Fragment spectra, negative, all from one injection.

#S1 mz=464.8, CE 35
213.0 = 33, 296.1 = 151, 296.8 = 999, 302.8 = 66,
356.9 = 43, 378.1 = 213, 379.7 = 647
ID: Likely inorganic or metal-containing ion. Confidence 0.65. Retention time: 5.6 min.

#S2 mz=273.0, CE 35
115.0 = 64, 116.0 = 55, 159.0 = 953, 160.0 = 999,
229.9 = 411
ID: Likely inorganic or metal-containing ion. A better scan would help confirm this. Confidence 0.78. Retention time: 5.1 min.

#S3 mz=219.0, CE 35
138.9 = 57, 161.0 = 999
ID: Likely inorganic or metal-containing ion. Confidence 0.65. Retention time: 5.3 min.

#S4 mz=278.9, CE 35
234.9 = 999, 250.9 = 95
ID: Likely inorganic or metal-containing ion. Confidence 0.65. Retention time: 5.2 min.

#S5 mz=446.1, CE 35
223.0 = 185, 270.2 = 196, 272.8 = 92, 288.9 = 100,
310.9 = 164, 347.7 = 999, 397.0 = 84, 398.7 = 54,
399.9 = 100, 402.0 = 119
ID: Likely inorganic or metal-containing ion. Confidence 0.65. Retention time: 5.3 min.

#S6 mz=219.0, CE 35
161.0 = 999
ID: Composition C8H5Cl2O3-; not identified further. A better scan would help confirm this. Retention time: 5.4 min.

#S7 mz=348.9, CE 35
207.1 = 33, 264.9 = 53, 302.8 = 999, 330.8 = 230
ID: Likely inorganic or metal-containing ion. Confidence 0.65. Retention time: 5.7 min.

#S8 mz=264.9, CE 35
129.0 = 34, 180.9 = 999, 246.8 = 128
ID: Likely inorganic or metal-containing ion. Confidence 0.65. Retention time: 5.7 min.

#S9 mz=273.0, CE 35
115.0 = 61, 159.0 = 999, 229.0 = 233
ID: Likely inorganic or metal-containing ion. A better scan would help confirm this. Confidence 0.78. Retention time: 5.2 min.

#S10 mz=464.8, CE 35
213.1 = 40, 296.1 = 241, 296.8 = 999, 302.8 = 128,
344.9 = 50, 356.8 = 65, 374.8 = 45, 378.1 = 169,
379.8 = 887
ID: Likely inorganic or metal-containing ion. Confidence 0.65. Retention time: 5.5 min.

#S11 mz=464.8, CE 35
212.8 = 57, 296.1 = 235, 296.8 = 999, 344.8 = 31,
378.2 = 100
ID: Likely inorganic or metal-containing ion. Confidence 0.65. Retention time: 5.5 min.

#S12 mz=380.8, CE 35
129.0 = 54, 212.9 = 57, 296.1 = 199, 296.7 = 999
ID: Likely inorganic or metal-containing ion. A better scan would help confirm this. Confidence 0.78. Retention time: 5.5 min.

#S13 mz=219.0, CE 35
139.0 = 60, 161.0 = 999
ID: Likely inorganic or metal-containing ion. Confidence 0.65. Retention time: 5.2 min.

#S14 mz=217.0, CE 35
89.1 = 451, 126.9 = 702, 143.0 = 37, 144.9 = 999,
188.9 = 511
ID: Likely inorganic or metal-containing ion. Confidence 0.65. Retention time: 5.8 min.

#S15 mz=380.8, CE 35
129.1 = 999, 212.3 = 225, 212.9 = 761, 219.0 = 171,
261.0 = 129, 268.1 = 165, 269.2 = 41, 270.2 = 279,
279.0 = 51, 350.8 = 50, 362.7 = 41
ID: Likely inorganic or metal-containing ion. A better scan would help confirm this. Confidence 0.78. Retention time: 5.5 min.

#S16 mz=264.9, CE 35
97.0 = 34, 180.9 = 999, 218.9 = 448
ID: Likely inorganic or metal-containing ion. Confidence 0.65. Retention time: 5.4 min.

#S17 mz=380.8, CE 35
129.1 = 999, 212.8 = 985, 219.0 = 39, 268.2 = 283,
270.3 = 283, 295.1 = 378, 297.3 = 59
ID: Likely inorganic or metal-containing ion. A better scan would help confirm this. Confidence 0.78. Retention time: 5.6 min.

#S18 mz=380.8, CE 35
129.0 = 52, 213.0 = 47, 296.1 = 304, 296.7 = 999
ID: Likely inorganic or metal-containing ion. Confidence 0.65. Retention time: 5.5 min.

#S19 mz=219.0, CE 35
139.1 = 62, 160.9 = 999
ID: Likely inorganic or metal-containing ion. Confidence 0.65. Retention time: 5.2 min.

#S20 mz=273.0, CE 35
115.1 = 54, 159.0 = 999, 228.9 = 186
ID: Likely inorganic or metal-containing ion. A better scan would help confirm this. Confidence 0.78. Retention time: 5.1 min.

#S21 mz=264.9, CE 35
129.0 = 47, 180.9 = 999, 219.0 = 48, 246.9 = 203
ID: Likely inorganic or metal-containing ion. Confidence 0.65. Retention time: 5.7 min.

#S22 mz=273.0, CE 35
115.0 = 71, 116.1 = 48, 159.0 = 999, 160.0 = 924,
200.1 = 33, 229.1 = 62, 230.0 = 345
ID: Likely inorganic or metal-containing ion. A better scan would help confirm this. Confidence 0.78. Retention time: 5.1 min.

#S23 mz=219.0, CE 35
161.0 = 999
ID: Likely inorganic or metal-containing ion. Confidence 0.65. Retention time: 5.3 min.

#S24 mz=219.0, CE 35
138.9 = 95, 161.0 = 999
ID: Tentative composition C8H5Cl2O3-. A better scan would help confirm this. Retention time: 5.2 min.

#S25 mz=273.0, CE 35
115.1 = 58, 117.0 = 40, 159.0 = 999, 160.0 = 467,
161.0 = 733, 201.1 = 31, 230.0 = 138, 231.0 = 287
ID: Likely inorganic or metal-containing ion. A better scan would help confirm this. Confidence 0.78. Retention time: 5.1 min.

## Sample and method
Listed for the study as a whole: Jatropha curcas, blank sample
Acquired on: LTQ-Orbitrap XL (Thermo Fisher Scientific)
Sample metadata: organism: Jatropha curcas; dev stage: stage 1 (female flower-buds); tissue: fruit
Project: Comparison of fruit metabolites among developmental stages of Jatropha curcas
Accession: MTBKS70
